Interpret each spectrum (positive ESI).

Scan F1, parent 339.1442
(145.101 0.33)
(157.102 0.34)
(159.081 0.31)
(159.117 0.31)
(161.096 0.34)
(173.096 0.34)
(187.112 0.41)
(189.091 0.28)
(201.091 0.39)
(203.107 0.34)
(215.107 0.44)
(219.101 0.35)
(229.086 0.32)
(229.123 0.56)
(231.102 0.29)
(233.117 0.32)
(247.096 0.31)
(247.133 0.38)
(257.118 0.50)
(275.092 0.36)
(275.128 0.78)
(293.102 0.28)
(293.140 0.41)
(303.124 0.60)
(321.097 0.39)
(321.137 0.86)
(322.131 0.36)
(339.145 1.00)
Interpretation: Likely formula C17H22O7 ([M+H]+, ion C17H23O7+). Estimated probability 0.96. RT = 4.3 min.
Peak formulas, by exact mass: m/z 145.101 C11H13+; m/z 157.102 C12H13+; m/z 159.081 C11H11O+; m/z 159.117 C12H15+; m/z 161.096 C11H13O+; m/z 173.096 C12H13O+; m/z 187.112 C13H15O+; m/z 189.091 C12H13O2+; m/z 201.091 C13H13O2+; m/z 203.107 C13H15O2+; m/z 215.107 C14H15O2+; m/z 219.101 C13H15O3+; m/z 229.086 C14H13O3+; m/z 229.123 C15H17O2+; m/z 231.102 C14H15O3+; m/z 233.117 C14H17O3+; m/z 247.096 C14H15O4+ (loss of C3H8O3); m/z 247.133 C15H19O3+ (loss of C2H4O4); m/z 257.118 C16H17O3+ (loss of CH6O4); m/z 275.092 C15H15O5+ (loss of C2H8O2); m/z 275.128 C16H19O4+ (loss of CH2O2 + H2O); m/z 293.102 C15H17O6+ (loss of C2H6O); m/z 339.145 C17H23O7+ precursor

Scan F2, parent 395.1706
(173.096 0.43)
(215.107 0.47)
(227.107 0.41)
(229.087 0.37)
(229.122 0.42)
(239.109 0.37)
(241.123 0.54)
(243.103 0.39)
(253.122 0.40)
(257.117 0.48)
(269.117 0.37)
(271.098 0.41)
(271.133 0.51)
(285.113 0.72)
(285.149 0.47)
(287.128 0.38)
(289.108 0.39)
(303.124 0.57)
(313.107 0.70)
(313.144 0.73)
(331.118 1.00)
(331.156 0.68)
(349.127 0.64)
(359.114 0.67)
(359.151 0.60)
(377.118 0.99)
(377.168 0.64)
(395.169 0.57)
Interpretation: Likely formula C20H26O8 ([M+H]+, ion C20H27O8+). Estimated probability 0.82. RT = 4.4 min.
Peak formulas, by exact mass: m/z 173.096 C12H13O+; m/z 215.107 C14H15O2+; m/z 227.107 C15H15O2+; m/z 229.087 C14H13O3+; m/z 229.122 C15H17O2+; m/z 241.123 C16H17O2+; m/z 243.103 C15H15O3+; m/z 253.122 C17H17O2+; m/z 257.117 C16H17O3+; m/z 269.117 C17H17O3+; m/z 271.133 C17H19O3+; m/z 285.113 C17H17O4+; m/z 285.149 C18H21O3+; m/z 287.128 C17H19O4+; m/z 289.108 C16H17O5+; m/z 303.124 C17H19O5+ (loss of C3H8O3); m/z 313.107 C18H17O5+ (loss of C2H10O3); m/z 313.144 C19H21O4+ (loss of CH6O4); m/z 331.118 C18H19O6+ (loss of C2H8O2); m/z 395.169 C20H27O8+ precursor

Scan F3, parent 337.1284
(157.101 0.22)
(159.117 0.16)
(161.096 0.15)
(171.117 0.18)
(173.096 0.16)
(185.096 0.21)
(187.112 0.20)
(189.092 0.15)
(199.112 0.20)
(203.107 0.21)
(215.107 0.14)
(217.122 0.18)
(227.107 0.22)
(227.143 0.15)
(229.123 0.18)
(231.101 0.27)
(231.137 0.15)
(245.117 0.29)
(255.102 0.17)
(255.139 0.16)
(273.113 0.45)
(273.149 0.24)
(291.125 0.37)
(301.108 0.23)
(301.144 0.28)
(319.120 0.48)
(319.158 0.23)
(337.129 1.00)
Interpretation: The ion is C17H21O7+. Estimated probability 0.98. RT = 4.5 min.
Peak formulas, by exact mass: m/z 157.101 C12H13+; m/z 159.117 C12H15+; m/z 161.096 C11H13O+; m/z 171.117 C13H15+; m/z 173.096 C12H13O+; m/z 185.096 C13H13O+; m/z 187.112 C13H15O+; m/z 189.092 C12H13O2+; m/z 199.112 C14H15O+; m/z 203.107 C13H15O2+; m/z 215.107 C14H15O2+; m/z 217.122 C14H17O2+; m/z 227.107 C15H15O2+; m/z 229.123 C15H17O2+; m/z 231.101 C14H15O3+; m/z 245.117 C15H17O3+ (loss of C2H4O4); m/z 255.102 C16H15O3+ (loss of CH6O4); m/z 273.113 C16H17O4+ (loss of CH2O2 + H2O); m/z 301.108 C17H17O5+ (loss of 2 H2O); m/z 337.129 C17H21O7+ precursor

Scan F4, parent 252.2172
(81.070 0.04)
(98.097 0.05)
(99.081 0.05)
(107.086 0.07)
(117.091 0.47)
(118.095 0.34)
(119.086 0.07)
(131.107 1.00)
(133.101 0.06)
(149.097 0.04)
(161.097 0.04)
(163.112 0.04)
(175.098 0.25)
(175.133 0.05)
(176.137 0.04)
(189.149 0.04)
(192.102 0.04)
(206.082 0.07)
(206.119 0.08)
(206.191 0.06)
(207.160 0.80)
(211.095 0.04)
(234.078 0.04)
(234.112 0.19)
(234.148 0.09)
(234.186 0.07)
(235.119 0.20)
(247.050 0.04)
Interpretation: Best ion formula, uncertain: C12H30NO4+. Estimated probability 0.59. RT = 4.6 min.
Peak formulas, by exact mass: m/z 81.070 C6H9+; m/z 99.081 C6H11O+; m/z 107.086 C8H11+; m/z 117.091 C6H13O2+; m/z 119.086 C9H11+; m/z 131.107 C7H15O2+; m/z 133.101 C10H13+; m/z 175.133 C9H19O3+ (loss of C3H11NO); m/z 189.149 C10H21O3+ (loss of C2H9NO); m/z 207.160 C10H23O4+ (loss of C2H7N)

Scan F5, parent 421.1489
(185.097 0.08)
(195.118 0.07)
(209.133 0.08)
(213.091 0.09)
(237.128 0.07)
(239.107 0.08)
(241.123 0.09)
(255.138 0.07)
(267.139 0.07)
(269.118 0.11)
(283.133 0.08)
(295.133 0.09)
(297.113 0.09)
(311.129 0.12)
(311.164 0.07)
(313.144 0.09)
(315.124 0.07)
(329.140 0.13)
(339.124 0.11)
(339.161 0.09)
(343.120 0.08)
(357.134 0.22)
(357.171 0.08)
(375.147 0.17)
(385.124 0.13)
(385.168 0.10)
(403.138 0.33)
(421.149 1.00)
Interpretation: Best ion formula, uncertain: C21H25O9+. A better scan would help confirm this. Estimated probability 0.89. RT = 4.6 min.
Peak formulas, by exact mass: m/z 185.097 C13H13O+; m/z 195.118 C15H15+; m/z 209.133 C16H17+; m/z 213.091 C14H13O2+; m/z 237.128 C17H17O+; m/z 239.107 C16H15O2+; m/z 241.123 C16H17O2+; m/z 255.138 C17H19O2+; m/z 269.118 C17H17O3+; m/z 283.133 C18H19O3+; m/z 295.133 C19H19O3+; m/z 297.113 C18H17O4+; m/z 311.129 C19H19O4+; m/z 313.144 C19H21O4+; m/z 339.124 C20H19O5+ (loss of CH6O4); m/z 357.134 C20H21O6+ (loss of CH2O2 + H2O); m/z 403.138 C21H23O8+ (loss of H2O); m/z 421.149 C21H25O9+ precursor

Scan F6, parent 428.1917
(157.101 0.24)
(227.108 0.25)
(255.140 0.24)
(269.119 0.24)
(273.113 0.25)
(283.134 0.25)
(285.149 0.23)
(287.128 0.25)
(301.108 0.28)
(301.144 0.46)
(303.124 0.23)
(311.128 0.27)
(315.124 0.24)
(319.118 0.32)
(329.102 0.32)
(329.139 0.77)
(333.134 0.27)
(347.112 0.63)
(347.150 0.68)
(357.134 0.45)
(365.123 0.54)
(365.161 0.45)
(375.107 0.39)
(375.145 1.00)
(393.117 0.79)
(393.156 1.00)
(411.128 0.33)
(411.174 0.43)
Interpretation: Likely formula C20H26O9 ([M+NH4]+, ion C20H30NO9+). Estimated probability 0.98. RT = 4.6 min.
Peak formulas, by exact mass: m/z 157.101 C12H13+; m/z 227.108 C15H15O2+; m/z 283.134 C18H19O3+; m/z 285.149 C18H21O3+; m/z 287.128 C17H19O4+; m/z 301.108 C17H17O5+; m/z 301.144 C18H21O4+; m/z 303.124 C17H19O5+; m/z 311.128 C19H19O4+; m/z 315.124 C18H19O5+; m/z 319.118 C17H19O6+; m/z 329.102 C18H17O6+ (loss of C2H13NO3); m/z 329.139 C19H21O5+ (loss of CH9NO4); m/z 333.134 C18H21O6+ (loss of C2H9NO3); m/z 347.112 C18H19O7+ (loss of C2H11NO2); m/z 347.150 C19H23O6+ (loss of CH7NO3); m/z 357.134 C20H21O6+ (loss of H9NO3); m/z 365.123 C18H21O8+ (loss of C2H9NO); m/z 375.145 C20H23O7+ (loss of 2 H2O + NH3)

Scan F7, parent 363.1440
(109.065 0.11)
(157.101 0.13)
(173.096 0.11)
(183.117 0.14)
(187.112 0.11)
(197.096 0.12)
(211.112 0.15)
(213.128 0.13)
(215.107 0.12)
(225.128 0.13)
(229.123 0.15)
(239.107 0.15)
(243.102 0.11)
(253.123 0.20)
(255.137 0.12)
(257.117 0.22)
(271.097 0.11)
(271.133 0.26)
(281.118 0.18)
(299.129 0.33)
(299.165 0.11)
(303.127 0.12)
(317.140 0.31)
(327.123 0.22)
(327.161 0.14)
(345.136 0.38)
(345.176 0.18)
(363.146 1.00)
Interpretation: Likely formula C19H22O7 ([M+H]+, ion C19H23O7+). Estimated probability 0.87. RT = 4.6 min.
Peak formulas, by exact mass: m/z 109.065 C7H9O+; m/z 157.101 C12H13+; m/z 173.096 C12H13O+; m/z 183.117 C14H15+; m/z 187.112 C13H15O+; m/z 197.096 C14H13O+; m/z 211.112 C15H15O+; m/z 213.128 C15H17O+; m/z 215.107 C14H15O2+; m/z 225.128 C16H17O+; m/z 229.123 C15H17O2+; m/z 239.107 C16H15O2+; m/z 243.102 C15H15O3+; m/z 253.123 C17H17O2+; m/z 257.117 C16H17O3+; m/z 271.097 C16H15O4+ (loss of C3H8O3); m/z 271.133 C17H19O3+ (loss of C2H4O4); m/z 281.118 C18H17O3+ (loss of CH6O4); m/z 299.129 C18H19O4+ (loss of CH2O2 + H2O); m/z 327.123 C19H19O5+ (loss of 2 H2O); m/z 363.146 C19H23O7+ precursor

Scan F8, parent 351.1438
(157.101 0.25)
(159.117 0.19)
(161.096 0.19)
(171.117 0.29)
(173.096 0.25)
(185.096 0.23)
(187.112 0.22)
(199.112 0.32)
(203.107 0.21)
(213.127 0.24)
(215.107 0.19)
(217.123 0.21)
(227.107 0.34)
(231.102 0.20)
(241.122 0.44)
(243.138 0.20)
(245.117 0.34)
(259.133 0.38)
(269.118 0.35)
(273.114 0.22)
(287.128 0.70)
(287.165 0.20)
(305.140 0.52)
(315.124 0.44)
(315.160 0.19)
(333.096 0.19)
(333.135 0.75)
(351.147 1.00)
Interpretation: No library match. No confident formula. Losses from the precursor: 2 H2O to 315.124, CH2O2 + H2O to 287.128. Fragments with one fitting formula: 173.096 C12H13O+, 171.117 C13H15+, 159.117 C12H15+, 157.101 C12H13+. RT = 4.7 min

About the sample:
Source given for the study: environmental samples
Mass spectrometer: Q Exactive
Study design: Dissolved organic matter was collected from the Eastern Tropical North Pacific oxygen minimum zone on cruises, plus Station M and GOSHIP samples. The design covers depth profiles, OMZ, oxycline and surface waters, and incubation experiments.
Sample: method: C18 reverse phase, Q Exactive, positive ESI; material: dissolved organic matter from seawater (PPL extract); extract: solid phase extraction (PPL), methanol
Dataset: Lab ETNP 2017 and 2018
Keywords: DOM, marine metabolomes
